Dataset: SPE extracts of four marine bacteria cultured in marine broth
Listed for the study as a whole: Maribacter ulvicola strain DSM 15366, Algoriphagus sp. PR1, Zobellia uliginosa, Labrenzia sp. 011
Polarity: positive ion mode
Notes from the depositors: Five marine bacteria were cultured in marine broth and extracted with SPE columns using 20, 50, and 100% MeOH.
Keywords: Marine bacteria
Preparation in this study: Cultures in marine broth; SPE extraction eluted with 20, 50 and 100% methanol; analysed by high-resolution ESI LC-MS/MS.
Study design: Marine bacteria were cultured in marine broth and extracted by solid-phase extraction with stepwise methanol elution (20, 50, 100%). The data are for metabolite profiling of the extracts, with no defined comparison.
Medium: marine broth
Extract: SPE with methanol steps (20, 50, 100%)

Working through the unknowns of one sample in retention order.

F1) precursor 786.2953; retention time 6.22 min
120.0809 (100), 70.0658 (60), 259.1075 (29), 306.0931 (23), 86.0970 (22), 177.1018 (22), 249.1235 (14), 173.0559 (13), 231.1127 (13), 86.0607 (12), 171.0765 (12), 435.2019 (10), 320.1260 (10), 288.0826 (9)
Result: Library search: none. No confident formula. Small ions: 120.0809 C8H10N+, 86.0970 C5H12N+, 86.0607 C4H8NO+, 70.0658 C4H8N+. Commonly read as 120.0809 (phenylalanine immonium), 86.0970 (leucine or isoleucine immonium), 70.0658 (proline immonium), though other structures fit.

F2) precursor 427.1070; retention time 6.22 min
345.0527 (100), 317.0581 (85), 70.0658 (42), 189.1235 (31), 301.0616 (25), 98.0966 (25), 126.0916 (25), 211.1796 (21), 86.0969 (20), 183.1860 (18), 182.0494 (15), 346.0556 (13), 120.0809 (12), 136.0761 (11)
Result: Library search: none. No confident formula. Small ions: 136.0761 C8H10NO+, 126.0916 C7H12NO+, 120.0809 C8H10N+, 98.0966 C6H12N+, 86.0969 C5H12N+, 70.0658 C4H8N+. Commonly read as 86.0969 (leucine or isoleucine immonium), 70.0658 (proline immonium), though other structures fit.

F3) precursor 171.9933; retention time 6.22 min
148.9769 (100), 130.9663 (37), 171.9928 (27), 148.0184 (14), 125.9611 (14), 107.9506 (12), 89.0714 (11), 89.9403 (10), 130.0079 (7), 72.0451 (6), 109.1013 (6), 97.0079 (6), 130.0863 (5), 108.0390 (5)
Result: Reads as inorganic or metal-containing ion.
